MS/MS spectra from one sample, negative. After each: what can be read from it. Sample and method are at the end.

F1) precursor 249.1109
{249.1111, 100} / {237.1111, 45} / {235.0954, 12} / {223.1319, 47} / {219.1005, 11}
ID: Ion C12H18NaO4-, likely [M+Na-2H]- of C12H20O4; structure open. This ion alone may not settle the call.
Peaks:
m/z 219.1005 C11H16NaO3- (CH2O lost)
m/z 235.0954 C11H16NaO4- (CH2 lost)
m/z 249.1111 C12H18NaO4- precursor

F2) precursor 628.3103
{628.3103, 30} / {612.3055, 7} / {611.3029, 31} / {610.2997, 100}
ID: Best ion formula, uncertain: C27H51NO13P-. This ion alone may not settle the call.
Peaks:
m/z 610.2997 C27H49NO12P- (H2O lost)
m/z 628.3103 C27H51NO13P- precursor

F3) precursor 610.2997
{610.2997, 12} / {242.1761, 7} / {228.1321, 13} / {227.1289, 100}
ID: Best ion formula, uncertain: C27H49NO12P-. Likely class: Glycerophospholipids. A better scan would help confirm this.
Peaks:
m/z 227.1289 C12H19O4-
m/z 242.1761 C13H24NO3-
m/z 610.2997 C27H49NO12P- precursor

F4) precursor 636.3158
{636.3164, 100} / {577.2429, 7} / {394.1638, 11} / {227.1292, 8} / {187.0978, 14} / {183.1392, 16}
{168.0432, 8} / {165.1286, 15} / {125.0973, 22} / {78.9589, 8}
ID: Best ion formula, uncertain: C29H51NO12P-.
Peaks:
m/z 78.9589 O3P-
m/z 125.0973 C8H13O-
m/z 165.1286 C11H17O-
m/z 168.0432 C4H11NO4P-
m/z 183.1392 C11H19O2-
m/z 187.0978 C9H15O4-
m/z 227.1292 C12H19O4-
m/z 394.1638 C16H29NO8P-
m/z 577.2429 C26H42O12P- (C3H9N lost)
m/z 636.3164 C29H51NO12P- precursor

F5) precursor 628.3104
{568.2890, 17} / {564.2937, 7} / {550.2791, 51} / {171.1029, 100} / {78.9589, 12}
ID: Best ion formula, uncertain: C27H51NO13P-. This ion alone may not settle the call.
Peaks:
m/z 78.9589 O3P-
m/z 171.1029 C9H15O3-
m/z 550.2791 C25H45NO10P- (C2H6O3 lost)
m/z 564.2937 C26H47NO10P- (CH2O2 + H2O lost)
m/z 568.2890 C25H47NO11P- (C2H4O2 lost)

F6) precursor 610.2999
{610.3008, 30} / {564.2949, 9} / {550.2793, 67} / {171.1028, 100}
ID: Best ion formula, uncertain: C27H49NO12P-. Likely class: Glycerophospholipids.
Peaks:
m/z 171.1028 C9H15O3-
m/z 550.2793 C25H45NO10P- (C2H4O2 lost)
m/z 564.2949 C26H47NO10P- (CH2O2 lost)
m/z 610.3008 C27H49NO12P- precursor

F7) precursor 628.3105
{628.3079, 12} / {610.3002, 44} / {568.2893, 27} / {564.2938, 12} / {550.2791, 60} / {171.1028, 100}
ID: Best ion formula, uncertain: C27H51NO13P-. This ion alone may not settle the call.
Peaks:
m/z 171.1028 C9H15O3-
m/z 550.2791 C25H45NO10P- (C2H6O3 lost)
m/z 564.2938 C26H47NO10P- (CH2O2 + H2O lost)
m/z 568.2893 C25H47NO11P- (C2H4O2 lost)
m/z 610.3002 C27H49NO12P- (H2O lost)
m/z 628.3079 C27H51NO13P- precursor

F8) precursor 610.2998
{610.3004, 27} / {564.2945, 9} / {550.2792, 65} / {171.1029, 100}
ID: Best ion formula, uncertain: C27H49NO12P-.
Peaks:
m/z 171.1029 C9H15O3-
m/z 550.2792 C25H45NO10P- (C2H4O2 lost)
m/z 564.2945 C26H47NO10P- (CH2O2 lost)
m/z 610.3004 C27H49NO12P- precursor
